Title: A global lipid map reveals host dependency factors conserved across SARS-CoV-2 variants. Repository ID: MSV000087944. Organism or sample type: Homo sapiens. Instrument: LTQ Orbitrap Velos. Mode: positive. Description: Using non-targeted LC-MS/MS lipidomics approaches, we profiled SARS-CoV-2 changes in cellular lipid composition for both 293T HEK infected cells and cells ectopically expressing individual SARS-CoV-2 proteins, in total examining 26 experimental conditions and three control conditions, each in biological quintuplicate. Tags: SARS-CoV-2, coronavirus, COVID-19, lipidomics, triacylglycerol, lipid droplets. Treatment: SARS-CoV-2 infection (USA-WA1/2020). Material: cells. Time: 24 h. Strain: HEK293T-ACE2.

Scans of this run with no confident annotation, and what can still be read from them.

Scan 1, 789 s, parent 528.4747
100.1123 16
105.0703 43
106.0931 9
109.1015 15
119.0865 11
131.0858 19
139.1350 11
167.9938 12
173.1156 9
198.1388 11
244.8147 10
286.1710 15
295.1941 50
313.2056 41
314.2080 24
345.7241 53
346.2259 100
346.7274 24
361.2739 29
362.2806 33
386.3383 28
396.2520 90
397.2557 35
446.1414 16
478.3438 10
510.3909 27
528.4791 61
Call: By mass alone: 131.0858 C10H11+, 119.0865 C9H11+, 109.1015 C8H13+, 105.0703 C8H9+, 100.1123 C6H14N+.

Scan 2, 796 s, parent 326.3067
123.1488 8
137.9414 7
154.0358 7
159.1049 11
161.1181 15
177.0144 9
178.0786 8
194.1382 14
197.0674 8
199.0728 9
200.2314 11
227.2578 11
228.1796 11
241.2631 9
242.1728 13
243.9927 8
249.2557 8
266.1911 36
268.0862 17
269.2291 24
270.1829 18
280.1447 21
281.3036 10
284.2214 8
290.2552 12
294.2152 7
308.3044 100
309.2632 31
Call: Ion formula probably C20H40NO2+. Much of the strong signal is not assigned to this ion.

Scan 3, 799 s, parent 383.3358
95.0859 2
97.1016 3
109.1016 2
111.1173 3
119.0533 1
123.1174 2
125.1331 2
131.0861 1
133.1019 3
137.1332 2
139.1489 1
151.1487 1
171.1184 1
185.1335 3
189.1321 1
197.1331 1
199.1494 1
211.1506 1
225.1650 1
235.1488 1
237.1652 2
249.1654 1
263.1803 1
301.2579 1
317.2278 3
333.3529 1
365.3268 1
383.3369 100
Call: Neutral losses: H2O to 365.3268. By mass alone: 151.1487 C11H19+, 139.1489 C10H19+, 137.1332 C10H17+, 133.1019 C10H13+, 131.0861 C10H11+, 125.1331 C9H17+, 123.1174 C9H15+, 111.1173 C8H15+, 109.1016 C8H13+, 97.1016 C7H13+, 95.0859 C7H11+.

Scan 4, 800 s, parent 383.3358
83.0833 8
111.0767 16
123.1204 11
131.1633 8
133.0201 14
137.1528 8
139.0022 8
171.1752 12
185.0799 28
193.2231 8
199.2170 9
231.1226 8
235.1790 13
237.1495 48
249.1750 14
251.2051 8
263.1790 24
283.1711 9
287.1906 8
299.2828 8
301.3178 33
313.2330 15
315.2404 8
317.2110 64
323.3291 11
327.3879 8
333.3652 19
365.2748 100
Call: By mass alone: 171.1752 C11H23O+.

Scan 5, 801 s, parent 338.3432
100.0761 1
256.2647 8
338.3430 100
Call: Likely formula C22H43NO ([M+H]+, ion C22H44NO+). A better scan would help confirm this. (p = 0.81).
Fragment ions: 100.0761 C5H10NO+; 256.2647 C16H34NO+ (C6H10 lost); 338.3430 C22H44NO+ precursor

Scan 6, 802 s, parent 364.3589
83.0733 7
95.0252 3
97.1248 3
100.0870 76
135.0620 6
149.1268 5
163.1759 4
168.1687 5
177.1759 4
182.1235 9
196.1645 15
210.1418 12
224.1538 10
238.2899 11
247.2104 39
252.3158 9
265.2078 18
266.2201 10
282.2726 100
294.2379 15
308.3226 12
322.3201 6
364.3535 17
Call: Ion formula probably C24H46NO+. A better scan would help confirm this. Much of the strong signal is not assigned to this ion.

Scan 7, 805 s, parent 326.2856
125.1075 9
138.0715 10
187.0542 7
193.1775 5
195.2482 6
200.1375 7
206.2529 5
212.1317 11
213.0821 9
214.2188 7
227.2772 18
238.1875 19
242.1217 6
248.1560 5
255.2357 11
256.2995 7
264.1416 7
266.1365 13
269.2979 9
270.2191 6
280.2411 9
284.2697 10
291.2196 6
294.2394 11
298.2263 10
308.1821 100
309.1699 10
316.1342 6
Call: Ion formula probably C23H36N+. A better scan would help confirm this. Much of the strong signal is not assigned to this ion.

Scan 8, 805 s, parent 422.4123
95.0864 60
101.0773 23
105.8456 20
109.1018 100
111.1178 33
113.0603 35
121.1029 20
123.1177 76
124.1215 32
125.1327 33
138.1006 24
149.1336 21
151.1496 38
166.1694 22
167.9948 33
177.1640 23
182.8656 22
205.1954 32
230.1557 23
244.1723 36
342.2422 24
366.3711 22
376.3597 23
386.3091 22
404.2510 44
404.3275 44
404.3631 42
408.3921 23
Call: By mass alone: 149.1336 C11H17+, 125.1327 C9H17+, 123.1177 C9H15+, 113.0603 C6H9O2+, 111.1178 C8H15+, 109.1018 C8H13+, 95.0864 C7H11+. Formula candidates: C26H52N3O+ (44% of fragment height).

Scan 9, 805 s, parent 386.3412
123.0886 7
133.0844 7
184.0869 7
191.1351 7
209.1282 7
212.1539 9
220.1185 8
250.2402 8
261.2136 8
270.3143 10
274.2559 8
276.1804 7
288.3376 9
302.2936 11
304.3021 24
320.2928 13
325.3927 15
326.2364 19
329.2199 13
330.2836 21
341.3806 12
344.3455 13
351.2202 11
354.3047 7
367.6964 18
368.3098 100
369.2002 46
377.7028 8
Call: Ion formula probably C24H45NNaO+. Another ion of the same compound would help confirm this. Much of the strong signal is not assigned to this ion.

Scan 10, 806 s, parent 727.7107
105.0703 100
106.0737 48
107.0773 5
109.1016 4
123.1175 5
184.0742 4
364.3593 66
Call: Possibly a dimer of the ion at 364.3593. By mass alone: 123.1175 C9H15+, 105.0703 C8H9+. Formula candidates: C48H91N2O2+ (72% of fragment height).

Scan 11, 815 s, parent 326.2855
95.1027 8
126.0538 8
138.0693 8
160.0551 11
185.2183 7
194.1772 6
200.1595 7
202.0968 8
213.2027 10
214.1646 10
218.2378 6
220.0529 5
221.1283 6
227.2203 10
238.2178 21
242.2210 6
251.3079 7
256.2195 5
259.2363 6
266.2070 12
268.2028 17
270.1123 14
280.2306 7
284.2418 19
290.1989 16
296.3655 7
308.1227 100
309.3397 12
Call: Ion formula probably C23H36N+. A better scan would help confirm this. Much of the strong signal is not assigned to this ion.

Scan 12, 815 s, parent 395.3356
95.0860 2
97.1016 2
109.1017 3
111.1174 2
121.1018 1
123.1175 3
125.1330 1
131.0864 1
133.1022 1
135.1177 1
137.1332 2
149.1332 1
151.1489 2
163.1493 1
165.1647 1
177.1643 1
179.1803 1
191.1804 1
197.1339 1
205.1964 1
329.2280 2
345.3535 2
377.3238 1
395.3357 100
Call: Ion formula probably C25H47OS+. (p = 0.53).
Fragment ions: 95.0860 C7H11+; 97.1016 C7H13+; 109.1017 C8H13+; 111.1174 C8H15+; 121.1018 C9H13+; 123.1175 C9H15+; 125.1330 C9H17+; 131.0864 C10H11+; 133.1022 C10H13+; 135.1177 C10H15+; 137.1332 C10H17+; 149.1332 C11H17+; 151.1489 C11H19+; 163.1493 C12H19+; 165.1647 C12H21+; 177.1643 C13H21+; 179.1803 C13H23+; 191.1804 C14H23+; 205.1964 C15H25+; 345.3535 C25H45+ (H2OS lost); 377.3238 C25H45S+ (H2O lost); 395.3357 C25H47OS+ precursor

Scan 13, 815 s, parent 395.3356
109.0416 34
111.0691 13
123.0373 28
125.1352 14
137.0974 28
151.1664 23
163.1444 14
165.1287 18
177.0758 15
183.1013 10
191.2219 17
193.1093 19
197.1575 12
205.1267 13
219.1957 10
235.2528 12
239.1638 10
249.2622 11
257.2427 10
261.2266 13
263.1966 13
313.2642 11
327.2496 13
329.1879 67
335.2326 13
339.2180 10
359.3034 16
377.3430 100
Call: By mass alone: 165.1287 C11H17O+, 163.1444 C7H19N2O2+.

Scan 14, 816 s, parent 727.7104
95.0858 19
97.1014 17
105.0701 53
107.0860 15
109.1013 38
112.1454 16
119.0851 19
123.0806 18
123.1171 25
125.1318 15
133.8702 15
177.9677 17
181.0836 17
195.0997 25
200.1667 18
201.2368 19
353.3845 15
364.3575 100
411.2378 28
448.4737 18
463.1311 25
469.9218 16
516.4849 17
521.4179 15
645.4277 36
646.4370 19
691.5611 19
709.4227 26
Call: Possibly a dimer of the ion at 364.3575. By mass alone: 123.1171 C9H15+, 123.0806 C8H11O+, 109.1013 C8H13+, 107.0860 C8H11+, 105.0701 C8H9+, 97.1014 C7H13+, 95.0858 C7H11+. Formula candidates: C48H91N2O2+ (41% of fragment height).

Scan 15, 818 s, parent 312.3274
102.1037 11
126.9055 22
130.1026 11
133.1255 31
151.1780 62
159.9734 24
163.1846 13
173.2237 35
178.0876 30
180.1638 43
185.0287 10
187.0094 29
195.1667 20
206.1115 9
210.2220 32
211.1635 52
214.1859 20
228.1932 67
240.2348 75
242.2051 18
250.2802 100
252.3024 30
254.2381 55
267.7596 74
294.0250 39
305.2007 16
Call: Ion formula probably C20H42NO+. A better scan would help confirm this. Much of the strong signal is not assigned to this ion.

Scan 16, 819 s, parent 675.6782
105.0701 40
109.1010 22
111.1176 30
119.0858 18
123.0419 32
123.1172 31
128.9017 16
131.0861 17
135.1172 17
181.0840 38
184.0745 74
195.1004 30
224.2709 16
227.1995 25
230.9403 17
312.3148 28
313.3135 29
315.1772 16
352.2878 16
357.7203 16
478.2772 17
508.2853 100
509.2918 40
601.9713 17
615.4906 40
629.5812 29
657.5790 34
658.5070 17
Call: By mass alone: 135.1172 C10H15+, 131.0861 C10H11+, 123.1172 C9H15+, 119.0858 C9H11+, 111.1176 C8H15+, 109.1010 C8H13+, 105.0701 C8H9+.

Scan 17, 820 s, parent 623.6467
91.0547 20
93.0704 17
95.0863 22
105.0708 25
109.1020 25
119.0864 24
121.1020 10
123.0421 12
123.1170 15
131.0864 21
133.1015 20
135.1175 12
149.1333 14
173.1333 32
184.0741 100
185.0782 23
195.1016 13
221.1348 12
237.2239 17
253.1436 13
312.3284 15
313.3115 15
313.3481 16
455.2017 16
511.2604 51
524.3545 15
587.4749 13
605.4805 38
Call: By mass alone: 173.1333 C13H17+, 149.1333 C11H17+, 135.1175 C10H15+, 133.1015 C10H13+, 131.0864 C10H11+, 123.1170 C9H15+, 121.1020 C9H13+, 119.0864 C9H11+, 109.1020 C8H13+, 105.0708 C8H9+, 95.0863 C7H11+, 93.0704 C7H9+, 91.0547 C7H7+. Possible markers: 91.0547 (benzyl or tropylium).

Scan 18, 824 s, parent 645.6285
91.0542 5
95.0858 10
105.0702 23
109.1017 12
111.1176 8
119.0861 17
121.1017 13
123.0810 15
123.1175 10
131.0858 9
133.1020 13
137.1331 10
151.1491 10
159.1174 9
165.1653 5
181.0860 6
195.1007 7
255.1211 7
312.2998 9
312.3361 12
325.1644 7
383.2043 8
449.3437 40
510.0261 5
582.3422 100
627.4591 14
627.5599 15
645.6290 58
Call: By mass alone: 159.1174 C12H15+, 151.1491 C11H19+, 137.1331 C10H17+, 133.1020 C10H13+, 131.0858 C10H11+, 123.1175 C9H15+, 123.0810 C8H11O+, 121.1017 C9H13+, 119.0861 C9H11+, 111.1176 C8H15+, 109.1017 C8H13+, 105.0702 C8H9+, 95.0858 C7H11+, 91.0542 C7H7+.

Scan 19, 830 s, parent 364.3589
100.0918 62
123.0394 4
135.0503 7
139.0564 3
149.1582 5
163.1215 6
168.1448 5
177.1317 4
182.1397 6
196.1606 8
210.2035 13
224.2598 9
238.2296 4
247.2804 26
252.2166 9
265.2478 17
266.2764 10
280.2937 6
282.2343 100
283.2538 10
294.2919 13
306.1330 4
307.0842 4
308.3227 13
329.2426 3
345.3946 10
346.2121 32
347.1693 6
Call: Composition C24H46NO+; not identified further. A better scan would help confirm this. Much of the strong signal is not assigned to this ion.
